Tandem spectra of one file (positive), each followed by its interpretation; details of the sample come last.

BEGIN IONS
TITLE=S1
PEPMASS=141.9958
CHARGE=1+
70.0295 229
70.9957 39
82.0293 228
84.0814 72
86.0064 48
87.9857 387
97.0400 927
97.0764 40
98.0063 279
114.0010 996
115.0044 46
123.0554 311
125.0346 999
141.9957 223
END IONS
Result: Ion formula probably C5H4NO2S+. Retention time: 8.4 min. Collision energy 30.

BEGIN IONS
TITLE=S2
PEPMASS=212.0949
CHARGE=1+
58.0656 7 C3H8N+ loss of C4H10O4S
72.0815 13 C4H10N+ loss of C3H8O4S
90.0919 47 C4H12NO+ loss of C3H6O3S
102.0553 13 C4H8NO2+ loss of C3H10O2S
110.0604 21 C6H8NO+ loss of CH10O3S
122.9392 58
123.0111 23 C3H7O3S+ loss of C4H11NO
141.0004 20
158.0270 15
168.0690 14 C5H14NO3S+ loss of C2H4O
212.0949 999 C7H18NO4S+ precursor
END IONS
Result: Composition C7H18NO4S+; not identified further. Likely class: Organic sulfonic acids and derivatives. (p = 0.99). Retention time: 8.4 min. Collision energy 30.
Possible structures for C7H17NO4S [M+H]+ (probability): C[N+](C)(CCO)CCCS(=O)(=O)[O-] (0.18); something else (0.82)

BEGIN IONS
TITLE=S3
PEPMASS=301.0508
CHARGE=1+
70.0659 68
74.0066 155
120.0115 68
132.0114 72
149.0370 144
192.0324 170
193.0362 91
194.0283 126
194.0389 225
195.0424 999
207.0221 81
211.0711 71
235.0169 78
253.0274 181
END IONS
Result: Fragments with one fitting formula: 70.0659 C4H8N+. Retention time: 8.5 min. Collision energy 30.

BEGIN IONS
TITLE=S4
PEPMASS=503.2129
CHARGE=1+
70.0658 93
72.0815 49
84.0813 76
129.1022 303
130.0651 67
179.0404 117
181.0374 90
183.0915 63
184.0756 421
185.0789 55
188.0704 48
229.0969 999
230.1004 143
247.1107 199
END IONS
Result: Fragments with one fitting formula: 130.0651 C9H8N+, 84.0813 C5H10N+, 70.0658 C4H8N+. Retention time: 8.6 min. Collision energy 30.

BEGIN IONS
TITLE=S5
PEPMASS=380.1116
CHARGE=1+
74.0607 26
100.0219 46 C4H6NS+
120.0657 65 C4H10NO3+
144.0656 38
146.0270 999 C5H8NO2S+
147.0305 48
171.0763 125 C7H11N2O3+
189.0867 28
216.0323 62 C8H10NO4S+ loss of C5H12N2O4
233.0588 160 C8H13N2O4S+ loss of C5H9NO4
241.0817 30
259.0922 43 C10H15N2O6+ loss of C3H7NO2S
261.0536 52 C9H13N2O5S+ loss of C4H9NO3
344.0906 53 C13H18N3O6S+ loss of 2 H2O
END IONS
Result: C13H22N3O8S+; most likely C13H21N3O8S as [M+H]+. No structure assigned. (p = 0.85). Retention time: 8.5 min. Collision energy 30.

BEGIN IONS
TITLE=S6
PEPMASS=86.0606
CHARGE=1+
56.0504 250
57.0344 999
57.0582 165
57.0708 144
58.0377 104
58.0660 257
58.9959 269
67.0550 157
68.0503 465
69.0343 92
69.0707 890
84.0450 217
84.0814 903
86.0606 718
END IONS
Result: Losses from the precursor: H2O to 68.0503, CO to 58.0660, CH2O to 56.0504. Fragments with one fitting formula: 84.0450 C4H6NO+, 69.0343 C4H5O+, 68.0503 C4H6N+, 58.0660 C3H8N+, 57.0344 C3H5O+, 56.0504 C3H6N+. Commonly read as 84.0450 (glutamate or glutamine fragment), though other structures fit. Retention time: 8.5 min. Collision energy 30.

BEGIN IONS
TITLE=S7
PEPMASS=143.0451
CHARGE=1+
70.0295 141 C3H4NO+ loss of C2H3NO2
82.0293 178 C4H4NO+ loss of CH3NO2
84.0450 38
84.0813 41
87.9857 233
97.0400 855 C4H5N2O+ loss of CH2O2
98.0063 180
98.0434 39
98.0604 78
114.0010 566
123.0554 97
125.0346 999 C5H5N2O2+ loss of H2O
126.0379 62
143.0450 360 C5H7N2O3+ precursor
END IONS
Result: C5H7N2O3+; most likely C5H6N2O3 as [M+H]+. No structure assigned. (p = 0.83). Retention time: 8.5 min. Collision energy 30.

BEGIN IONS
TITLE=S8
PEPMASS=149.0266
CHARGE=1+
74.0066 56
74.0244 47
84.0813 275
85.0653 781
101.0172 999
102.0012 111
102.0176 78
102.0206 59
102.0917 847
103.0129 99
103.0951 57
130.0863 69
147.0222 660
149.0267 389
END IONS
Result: Fragments with one fitting formula: 85.0653 C5H9O+. Retention time: 8.6 min. Collision energy 30.

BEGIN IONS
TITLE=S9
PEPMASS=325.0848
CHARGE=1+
70.0659 84 C4H8N+
86.0064 102 C3H4NS+
132.0114 686 C4H6NO2S+ loss of C10H11NO3
148.0756 999 C9H10NO+ loss of C5H7NO4S
149.0789 91
160.0300 128
165.0546 67 C9H9O3+ loss of C5H8N2O2S
180.0766 74
194.0810 367 C10H12NO3+ loss of C4H5NO2S
200.0374 74 C8H10NO3S+ loss of C6H7NO2
266.1131 139
279.0794 919 C13H15N2O3S+ loss of CH2O2
280.0828 159
325.0849 76 C14H17N2O5S+ precursor
END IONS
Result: C14H17N2O5S+; most likely C14H16N2O5S as [M+H]+. No structure assigned. (p = 0.71). Retention time: 8.4 min. Collision energy 30.
Possible structures for C14H16N2O5S [M+H]+ (probability): O=C(O)C1CSC(CNC(Cc2ccc(O)cc2)C(=O)O)=N1 (in silico) (0.15); something else (0.85)

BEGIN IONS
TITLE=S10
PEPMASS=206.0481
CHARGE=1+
87.0446 104 C4H7O2+ loss of C3H5NO2S
120.0656 128 C4H10NO3+ loss of C3H2OS
128.0707 183 C6H10NO2+ loss of CH2O2S
133.0608 237
141.1022 162
142.0862 163 C7H12NO2+ loss of O2S
146.0274 180 C5H8NO2S+ loss of C2H4O2
158.0811 153 C7H12NO3+ loss of OS
160.0426 999 C6H10NO2S+ loss of CH2O2
160.0967 228
161.0459 126
187.1076 150
204.0865 119
206.0481 210 C7H12NO4S+ precursor
END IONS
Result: C7H12NO4S+; most likely C7H11NO4S as [M+H]+. No structure assigned. (p = 0.84). Retention time: 8.5 min. Collision energy 30.

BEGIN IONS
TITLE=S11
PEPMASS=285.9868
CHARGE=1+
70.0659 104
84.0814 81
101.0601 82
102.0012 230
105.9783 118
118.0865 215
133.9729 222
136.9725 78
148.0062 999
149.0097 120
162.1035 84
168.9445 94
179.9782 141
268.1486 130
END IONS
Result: Fragments with one fitting formula: 84.0814 C5H10N+, 70.0659 C4H8N+. Tentative formulas, best first: C9H9N3O2PS2+ (score 0.13, explains 62%). Retention time: 8.5 min. Collision energy 30.

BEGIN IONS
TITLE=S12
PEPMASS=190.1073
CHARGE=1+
55.0551 132 C4H7+ loss of C4H9NO4
83.0497 108 C5H7O+ loss of C3H9NO3
90.0555 318 C3H8NO2+ loss of C5H8O2
100.0761 260 C5H10NO+ loss of C3H6O3
101.0601 759 C5H9O2+ loss of C3H7NO2
116.0708 143 C5H10NO2+ loss of C3H6O2
126.0914 990 C7H12NO+ loss of CH2O2 + H2O
130.0499 223 C5H8NO3+ loss of C3H8O
132.0655 111 C5H10NO3+ loss of C3H6O
144.0655 156 C6H10NO3+ loss of C2H6O
144.1019 641 C7H14NO2+ loss of CH2O2
146.0811 475 C6H12NO3+ loss of C2H4O
174.0761 95 C7H12NO4+ loss of CH4
190.1073 999 C8H16NO4+ precursor
END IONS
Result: Composition C8H16NO4+; not identified further. This scan alone may not settle the call. (p = 0.98). Retention time: 8.5 min. Collision energy 30.

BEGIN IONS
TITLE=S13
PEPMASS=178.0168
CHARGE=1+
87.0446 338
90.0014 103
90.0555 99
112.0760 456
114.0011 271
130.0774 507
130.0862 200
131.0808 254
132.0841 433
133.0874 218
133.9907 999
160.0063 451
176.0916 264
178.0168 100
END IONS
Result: C5H8NO4S+; most likely C5H7NO4S as [M+H]+. No structure assigned. Much of the strong signal is not assigned to this ion. Retention time: 8.5 min. Collision energy 30.

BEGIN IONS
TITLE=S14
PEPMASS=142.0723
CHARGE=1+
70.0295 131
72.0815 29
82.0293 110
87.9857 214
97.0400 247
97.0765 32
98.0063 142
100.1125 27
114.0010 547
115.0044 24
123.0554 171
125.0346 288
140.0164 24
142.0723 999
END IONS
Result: Composition C4H8N5O+; not identified further. Possibly formed in the source. Retention time: 8.6 min. Collision energy 30.

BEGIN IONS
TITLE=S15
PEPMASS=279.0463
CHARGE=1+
86.0064 73 C3H4NS+ loss of C6H11NO4S
102.0376 117 C4H8NS+ loss of C5H7NO4S
131.0161 80 C5H7O2S+ loss of C4H8N2O2S
132.0114 632 C4H6NO2S+ loss of C5H9NO2S
133.0147 55
146.0269 115 C5H8NO2S+ loss of C4H7NO2S
148.0425 999 C5H10NO2S+ loss of C4H5NO2S
149.0460 73
150.0493 55
158.0269 303 C6H8NO2S+ loss of C3H7NO2S
159.0352 81
189.9989 527 C6H8NO2S2+ loss of C3H7NO2
192.0146 73 C6H10NO2S2+ loss of C3H5NO2
279.0464 93 C9H15N2O4S2+ precursor
END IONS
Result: C9H15N2O4S2+; most likely C9H14N2O4S2 as [M+H]+. No structure assigned. Likely class: Carboxylic acids and derivatives. (p = 0.74). Retention time: 8.3 min. Collision energy 30.
Possible structures for C9H14N2O4S2 [M+H]+ (probability): O=C(O)C1CSC(CC2NC(C(=O)O)CS2)N1 (in silico) (0.15); something else (0.85)

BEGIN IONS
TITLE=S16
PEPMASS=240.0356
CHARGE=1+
73.0291 90 C3H5O2+ loss of C4H9NO2S2
88.0220 418 C3H6NS+ loss of C4H8O4S
102.0011 97 C3H4NOS+ loss of C4H10O3S
102.0375 69 C4H8NS+ loss of C3H6O4S
105.0008 147 C3H5O2S+ loss of C4H9NO2S
105.9782 154 C2H4NS2+ loss of C5H10O4
122.9392 110
133.9728 119 C3H4NOS2+ loss of C4H10O3
134.0270 999 C4H8NO2S+ loss of C3H6O2S
143.1178 120
148.0425 77 C5H10NO2S+ loss of C2H4O2S
193.1333 198
194.0810 113
212.0914 112
END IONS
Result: Ion formula probably C7H14NO4S2+. (p = 0.60) The spectrum may be mixed. Retention time: 8.5 min. Collision energy 30.
Possible structures for C7H13NO4S2 [M+H]+ (probability): 2-amino-4-(2-carboxyethyldisulfanyl)butanoic acid, NC(CCSSCCC(=O)O)C(=O)O (0.20); something else (0.80)

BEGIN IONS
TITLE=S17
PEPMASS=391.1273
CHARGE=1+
70.0659 91 C4H8N+
84.0814 59 C5H10N+
100.0218 46 C4H6NS+
104.0709 150 C4H10NO2+
116.0708 53 C5H10NO2+
129.0659 48 C5H9N2O2+
129.1022 58 C6H13N2O+
146.0269 999 C5H8NO2S+
147.0305 54
177.0433 51 C4H9N4O2S+
179.0405 52
191.0483 307 C6H11N2O3S+
201.0869 72 C8H13N2O4+ loss of C6H10N2O3S
302.0800 51 C11H16N3O5S+ loss of C3H7NO2
END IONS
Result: Ion formula probably C14H23N4O7S+. (p = 0.59). Retention time: 8.6 min. Collision energy 30.

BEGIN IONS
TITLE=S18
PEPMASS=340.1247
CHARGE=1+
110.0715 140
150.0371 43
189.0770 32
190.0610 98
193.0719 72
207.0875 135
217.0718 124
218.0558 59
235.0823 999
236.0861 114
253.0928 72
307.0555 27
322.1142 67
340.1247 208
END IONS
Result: No confident match or formula. Retention time: 8.5 min. Collision energy 30.

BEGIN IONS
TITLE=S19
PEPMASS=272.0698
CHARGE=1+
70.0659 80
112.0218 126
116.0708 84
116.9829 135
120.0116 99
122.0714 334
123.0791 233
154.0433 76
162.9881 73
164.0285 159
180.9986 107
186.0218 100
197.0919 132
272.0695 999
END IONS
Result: Tentative formulas, best first: C10H14N3O4S+ (score 0.91, explains 77%). The first would be C10H13N3O4S as [M+H]+. Assuming C10H14N3O4S+: fragments: 197.0919 C9H13N2O3+, 186.0218 C7H8NO3S+, 164.0285 C7H6N3S+, 154.0433 C6H8N3S+, 122.0714 C6H8N3+, 120.0116 C3H6NO2S+, 116.0708 C5H10NO2+, 112.0218 C5H6NS+, 70.0659 C4H8N+. The spectrum may be mixed. Retention time: 8.5 min. Collision energy 30.

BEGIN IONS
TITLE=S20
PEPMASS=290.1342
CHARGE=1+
70.0658 107 C4H8N+
88.0398 47 C3H6NO2+
104.0709 36 C4H10NO2+ loss of C7H10N2O4
115.0867 43 C5H11N2O+ loss of C6H9NO5
116.0707 36 C5H10NO2+ loss of C6H10N2O4
130.0862 37 C6H12NO2+ loss of C5H8N2O4
146.0269 58
150.0759 35 C5H12NO4+ loss of C6H8N2O2
152.9911 132
159.0763 32 C6H11N2O3+ loss of C5H9NO3
160.0425 55
232.0813 35 C9H14NO6+ loss of C2H6N2
272.1238 39 C11H18N3O5+ loss of H2O
290.1341 999 C11H20N3O6+ precursor
END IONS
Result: Ion formula probably C11H20N3O6+. The call may need more than this one scan. (p = 0.82). Retention time: 8.3 min. Collision energy 30.
Possible structures for C11H19N3O6 [M+H]+ (probability): CC(=O)NC(C)C(=O)NC(CO)C(=O)NC(C)C(=O)O (in silico) (0.16); something else (0.84)

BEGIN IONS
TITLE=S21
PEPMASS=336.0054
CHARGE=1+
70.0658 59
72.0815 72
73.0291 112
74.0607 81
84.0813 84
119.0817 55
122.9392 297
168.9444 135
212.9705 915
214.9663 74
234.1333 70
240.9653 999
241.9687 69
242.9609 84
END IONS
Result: Fragments with one fitting formula: 119.0817 C4H11N2O2+, 84.0813 C5H10N+, 74.0607 C3H8NO+, 73.0291 C3H5O2+, 72.0815 C4H10N+, 70.0658 C4H8N+. Retention time: 8.3 min. Collision energy 30.

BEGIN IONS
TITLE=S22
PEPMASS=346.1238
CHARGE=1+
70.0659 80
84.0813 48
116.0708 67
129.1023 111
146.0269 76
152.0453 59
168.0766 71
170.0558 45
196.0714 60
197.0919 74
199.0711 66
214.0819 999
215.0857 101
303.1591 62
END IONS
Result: Losses from the precursor: C5H8O4 to 214.0819. Fragments with one fitting formula: 168.0766 C7H10N3O2+, 152.0453 C6H6N3O2+, 116.0708 C5H10NO2+, 70.0659 C4H8N+. Retention time: 8.4 min. Collision energy 30.

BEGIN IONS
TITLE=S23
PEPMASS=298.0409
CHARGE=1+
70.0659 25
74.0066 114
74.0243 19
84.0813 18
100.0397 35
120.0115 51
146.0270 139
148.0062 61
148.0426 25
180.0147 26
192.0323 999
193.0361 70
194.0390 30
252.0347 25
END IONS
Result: Tentative formulas, best first: C9H16NO6S2+ (score 0.73, explains 93%); C11H13N3O3PS+ (score 0.26, explains 85%). The first would be C9H15NO6S2 as [M+H]+. Assuming C9H16NO6S2+: fragment formulas: 192.0323 C6H10NO4S+, 148.0062 C4H6NO3S+, 146.0270 C5H8NO2S+, 120.0115 C3H6NO2S+, 74.0066 C2H4NS+. Retention time: 8.5 min. Collision energy 30.

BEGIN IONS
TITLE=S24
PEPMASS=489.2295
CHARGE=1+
70.0659 282 C4H8N+
72.0815 210 C4H10N+
86.0970 999 C5H12N+
101.0713 145 C4H9N2O+
129.1023 120 C6H13N2O+
130.0499 127 C5H8NO3+
147.0764 555 C5H11N2O3+
203.1025 520 C8H15N2O4+
217.0817 181 C8H13N2O5+
230.0770 248 C8H12N3O5+
244.0925 197 C9H14N3O5+
341.1087 136 C13H17N4O7+ loss of C6H16N2O2
343.1607 149 C14H23N4O6+ loss of C5H10N2O3
359.1193 190 C13H19N4O8+ loss of C6H14N2O
END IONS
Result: C19H33N6O9+; most likely C19H32N6O9 as [M+H]+. No structure assigned. Likely class: Polypeptides. (p = 0.83). Retention time: 8.4 min. Collision energy 30.

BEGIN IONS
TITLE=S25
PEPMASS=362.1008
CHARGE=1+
70.0659 72 C4H8N+
84.0814 51 C5H10N+
86.0970 90 C5H12N+
100.0219 98 C4H6NS+
130.0499 65 C5H8NO3+
145.0495 49 C6H9O4+
146.0269 999 C5H8NO2S+
171.0763 774 C7H11N2O3+ loss of C6H9NO4S
172.0796 58
197.0919 60 C9H13N2O3+ loss of C4H7NO4S
223.0711 109 C10H11N2O4+ loss of C3H9NO3S
229.0638 54 C9H13N2O3S+ loss of C4H7NO4
298.2227 79
344.0906 115 C13H18N3O6S+ loss of H2O
END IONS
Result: C13H20N3O7S+; most likely C13H19N3O7S as [M+H]+. No structure assigned. (p = 0.79). Retention time: 8.4 min. Collision energy 30.

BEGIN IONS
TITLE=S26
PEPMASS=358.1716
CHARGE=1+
70.0659 999 C4H8N+
115.0868 217 C5H11N2O+
147.1127 128 C6H15N2O2+
151.9834 235
181.0969 230 C9H13N2O2+ loss of C5H11N3O4
182.1004 181
198.1235 157 C9H16N3O2+ loss of C5H8N2O4
209.0918 145 C10H13N2O3+ loss of C4H11N3O3
210.0954 120
222.0427 153
226.1183 285 C10H16N3O3+ loss of C4H8N2O3
243.1084 160 C9H15N4O4+ loss of C5H9NO2
244.0925 144 C9H14N3O5+ loss of C5H10N2O
356.2002 578
END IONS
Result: Tentatively Pro-Gln-Asn, NC(=O)CCC(NC(=O)C1CCCN1)C(=O)NC(CC(N)=O)C(=O)O or a related isomer (C14H23N5O6, [M+H]+). (p = 0.51). Retention time: 8.6 min. Collision energy 30.
Possible structures for C14H23N5O6 [M+H]+ (probability): Pro-Gln-Asn, NC(=O)CCC(NC(=O)C1CCCN1)C(=O)NC(CC(N)=O)C(=O)O (0.30); something else (0.70)

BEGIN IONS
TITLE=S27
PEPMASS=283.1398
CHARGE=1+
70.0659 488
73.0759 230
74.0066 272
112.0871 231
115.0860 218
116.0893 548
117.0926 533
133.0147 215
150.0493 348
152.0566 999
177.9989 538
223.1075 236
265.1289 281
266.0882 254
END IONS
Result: Ion formula probably C12H19N4O4+. The call may need more than this one scan. The spectrum may be mixed. Retention time: 8.6 min. Collision energy 30.

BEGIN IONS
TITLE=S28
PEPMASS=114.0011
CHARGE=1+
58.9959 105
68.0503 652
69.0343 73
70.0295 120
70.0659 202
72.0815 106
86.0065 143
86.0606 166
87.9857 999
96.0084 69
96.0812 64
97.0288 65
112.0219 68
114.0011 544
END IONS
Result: Losses from the precursor: CO to 86.0065. Retention time: 8.5 min. Collision energy 30.

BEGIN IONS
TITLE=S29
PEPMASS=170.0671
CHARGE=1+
74.0243 135 C2H4NO2+ loss of C3H4N4
95.0608 170
100.0761 87
105.0007 74
109.0651 73
124.0506 268
124.0871 38
125.0710 39
142.0723 934
143.0756 46
152.0566 999 C5H6N5O+ loss of H2O
153.0599 53
168.0766 194
170.0667 87 C5H8N5O2+ precursor
END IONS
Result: C5H8N5O2+; most likely C5H7N5O2 as [M+H]+. No structure assigned. (p = 0.89). Retention time: 8.6 min. Collision energy 30.

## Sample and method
Species: Mus musculus gut microbiota
MS platform: Thermo Q Exactive Orbitrap
Sample: treatment: 13C-cellulose; material: culture medium of fecal microbiota; time: 24 h; dose: 4 g/L; method: HILIC positive mode; matrix: Media
Data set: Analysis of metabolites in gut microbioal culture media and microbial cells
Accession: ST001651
